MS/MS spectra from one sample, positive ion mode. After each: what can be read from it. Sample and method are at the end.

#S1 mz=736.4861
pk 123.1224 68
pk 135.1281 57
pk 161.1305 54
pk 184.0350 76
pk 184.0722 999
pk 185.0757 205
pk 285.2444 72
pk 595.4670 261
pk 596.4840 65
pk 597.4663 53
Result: Losses from the precursor: C2H8NO4P to 595.4670. Tentative composition C41H71NO8P+. Class: Glycerophospholipids. Elutes at 504 s.

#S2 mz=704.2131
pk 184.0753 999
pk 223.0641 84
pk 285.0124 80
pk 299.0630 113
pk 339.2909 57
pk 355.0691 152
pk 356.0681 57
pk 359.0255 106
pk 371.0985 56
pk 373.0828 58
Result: Reads as siloxane background ion. Elutes at 511 s.

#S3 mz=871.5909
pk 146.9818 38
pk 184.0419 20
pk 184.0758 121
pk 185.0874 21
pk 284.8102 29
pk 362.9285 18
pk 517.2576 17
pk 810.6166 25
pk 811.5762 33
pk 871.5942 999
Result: Losses from the precursor: C2H4O2 to 811.5762. Tentative composition C48H85N2NaO8P+. Another ion of the same compound would help confirm this. Elutes at 519 s.

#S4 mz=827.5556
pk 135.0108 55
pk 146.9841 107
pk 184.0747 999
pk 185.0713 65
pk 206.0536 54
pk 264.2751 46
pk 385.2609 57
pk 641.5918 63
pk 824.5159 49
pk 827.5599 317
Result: Tentative composition C44H80N2O10P+. Elutes at 523 s.

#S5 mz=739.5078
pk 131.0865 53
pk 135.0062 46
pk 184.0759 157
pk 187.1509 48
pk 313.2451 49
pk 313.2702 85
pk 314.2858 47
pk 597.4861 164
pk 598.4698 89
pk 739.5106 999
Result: Small ions: 131.0865 C10H11+. Elutes at 524 s.

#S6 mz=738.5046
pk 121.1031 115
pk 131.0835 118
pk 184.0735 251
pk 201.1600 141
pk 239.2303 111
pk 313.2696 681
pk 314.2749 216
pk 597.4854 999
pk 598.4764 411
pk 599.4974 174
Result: Losses from the precursor: C2H8NO4P to 597.4854. The ion is C41H73NO8P+. Elutes at 527 s.

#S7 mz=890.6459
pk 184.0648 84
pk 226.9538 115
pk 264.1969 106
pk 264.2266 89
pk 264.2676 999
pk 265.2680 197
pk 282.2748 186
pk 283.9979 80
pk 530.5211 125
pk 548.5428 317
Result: Tentative composition C48H93NO11P+. Class: Sphingolipids. Elutes at 528 s.

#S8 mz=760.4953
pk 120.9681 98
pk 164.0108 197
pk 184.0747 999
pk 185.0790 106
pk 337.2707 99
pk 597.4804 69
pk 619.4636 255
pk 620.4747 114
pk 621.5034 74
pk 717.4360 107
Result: Tentatively the lipid PE 38:8 (C43H70NO8P, [M+H]+). A better scan would help confirm this. Elutes at 531 s.

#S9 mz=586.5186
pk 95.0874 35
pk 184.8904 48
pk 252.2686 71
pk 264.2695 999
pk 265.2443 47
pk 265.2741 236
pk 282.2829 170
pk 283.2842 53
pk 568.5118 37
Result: Tentatively the lipid Cer 38:5;O2 (C38H67NO3, [M+H]+). A better scan would help confirm this. Elutes at 539 s.

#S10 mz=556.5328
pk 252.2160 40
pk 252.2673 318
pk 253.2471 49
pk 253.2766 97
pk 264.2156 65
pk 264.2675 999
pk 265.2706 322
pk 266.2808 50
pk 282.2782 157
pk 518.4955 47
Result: Tentatively the lipid Cer 34:0;O3 (C34H69NO4, [M+H]+). Elutes at 541 s.

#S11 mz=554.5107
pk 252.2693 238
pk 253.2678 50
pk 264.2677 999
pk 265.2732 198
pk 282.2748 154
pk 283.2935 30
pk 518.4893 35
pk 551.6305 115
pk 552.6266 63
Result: Tentative composition C34H68NO4+. Another ion of the same compound would help confirm this. Elutes at 542 s.

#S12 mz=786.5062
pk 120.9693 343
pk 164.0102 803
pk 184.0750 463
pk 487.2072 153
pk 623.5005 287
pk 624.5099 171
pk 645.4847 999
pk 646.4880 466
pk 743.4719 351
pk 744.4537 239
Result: The ion is C43H74NNaO8P+. Class: Glycerophospholipids. Elutes at 636 s.

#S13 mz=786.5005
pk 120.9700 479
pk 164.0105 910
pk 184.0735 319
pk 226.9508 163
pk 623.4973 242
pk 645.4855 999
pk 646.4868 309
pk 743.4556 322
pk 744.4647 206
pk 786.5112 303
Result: Losses from the precursor: C2H8NO4P to 645.4855. Tentative composition C43H74NNaO8P+. Elutes at 728 s.

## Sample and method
Source given for the study: animalia
Acquired on: maXis
Preparation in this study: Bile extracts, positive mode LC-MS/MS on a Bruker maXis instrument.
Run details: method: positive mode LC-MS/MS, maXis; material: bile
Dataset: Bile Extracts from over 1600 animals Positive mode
Tags: Bile Acids, Animals, Bile Salts
